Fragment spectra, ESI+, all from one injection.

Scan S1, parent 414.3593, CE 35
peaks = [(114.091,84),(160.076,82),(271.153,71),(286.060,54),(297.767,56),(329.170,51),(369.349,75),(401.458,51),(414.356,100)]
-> Best ion formula, uncertain: C24H48NO4+. This scan alone may not settle the call. Elutes at 2.7 min.

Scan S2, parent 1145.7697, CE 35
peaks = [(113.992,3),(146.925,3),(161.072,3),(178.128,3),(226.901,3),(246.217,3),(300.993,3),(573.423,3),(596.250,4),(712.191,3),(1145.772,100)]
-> Best ion formula, uncertain: C56H114NaO21+. Another ion of the same compound would help confirm this. Elutes at 2.7 min.

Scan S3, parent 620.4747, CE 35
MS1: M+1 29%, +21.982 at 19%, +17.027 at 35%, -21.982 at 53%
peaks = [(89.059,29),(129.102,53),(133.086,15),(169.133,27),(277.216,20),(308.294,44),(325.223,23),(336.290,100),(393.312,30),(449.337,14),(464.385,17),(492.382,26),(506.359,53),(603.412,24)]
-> Fragments with one fitting formula: 169.133 C9H17N2O+, 129.102 C6H13N2O+, 89.059 C4H9O2+. Commonly read as 89.059 (polyethylene glycol unit), though other structures fit. Elutes at 2.7 min.

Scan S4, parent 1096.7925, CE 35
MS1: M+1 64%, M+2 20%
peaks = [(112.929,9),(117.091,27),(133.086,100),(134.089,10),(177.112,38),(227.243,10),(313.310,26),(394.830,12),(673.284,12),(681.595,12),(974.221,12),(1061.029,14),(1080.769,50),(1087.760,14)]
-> Fragments with one fitting formula: 117.091 C6H13O2+. Elutes at 2.7 min.

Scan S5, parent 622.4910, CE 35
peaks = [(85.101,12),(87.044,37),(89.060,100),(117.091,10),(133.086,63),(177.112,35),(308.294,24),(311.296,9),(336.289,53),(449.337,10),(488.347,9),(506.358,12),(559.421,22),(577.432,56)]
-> Losses from the precursor: C2H7N to 577.432. Fragments with one fitting formula: 117.091 C6H13O2+, 89.060 C4H9O2+, 87.044 C4H7O2+, 85.101 C6H13+. Commonly read as 89.060 (polyethylene glycol unit), though other structures fit. The spectrum may be mixed. Elutes at 2.7 min.

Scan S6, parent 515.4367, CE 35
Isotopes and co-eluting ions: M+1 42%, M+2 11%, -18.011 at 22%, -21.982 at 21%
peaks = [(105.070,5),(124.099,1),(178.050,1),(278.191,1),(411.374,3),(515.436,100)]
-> Tentative formulas, best first: C36H55N2+ (score 0.60, explains 88%). If C36H55N2+: peaks explained: 411.374 C28H47N2+, 278.191 C20H24N+, 105.070 C8H9+. Elutes at 2.7 min.

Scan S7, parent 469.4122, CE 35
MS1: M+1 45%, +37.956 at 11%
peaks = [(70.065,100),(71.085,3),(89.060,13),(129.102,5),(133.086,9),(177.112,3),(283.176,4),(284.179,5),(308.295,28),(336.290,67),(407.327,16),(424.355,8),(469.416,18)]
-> Tentative formulas, best first: C26H53N4O3+ (score 0.18, explains 73%). Fragments with one fitting formula: 89.060 C4H9O2+, 70.065 C4H8N+. Commonly read as 70.065 (proline immonium), though other structures fit. Elutes at 2.7 min.

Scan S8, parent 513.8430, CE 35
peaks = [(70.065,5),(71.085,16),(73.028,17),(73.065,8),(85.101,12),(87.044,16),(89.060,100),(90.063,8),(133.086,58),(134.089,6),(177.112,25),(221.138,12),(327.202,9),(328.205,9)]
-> Fragments with one fitting formula: 89.060 C4H9O2+, 87.044 C4H7O2+, 85.101 C6H13+, 73.065 C4H9O+, 73.028 C3H5O2+, 71.085 C5H11+, 70.065 C4H8N+. Commonly read as 89.060 (polyethylene glycol unit), though other structures fit. The spectrum may be mixed. Elutes at 2.7 min.

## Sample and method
Source: Homo sapiens
Acquired on: Obitrap ID-X Tribrid
This injection: clinical group: deceased body donor; method: reversed-phase C18, positive ESI, lipidomics; decomposition stage: Skeletonised; time: 834 days post-mortem; material: tibial bone
Data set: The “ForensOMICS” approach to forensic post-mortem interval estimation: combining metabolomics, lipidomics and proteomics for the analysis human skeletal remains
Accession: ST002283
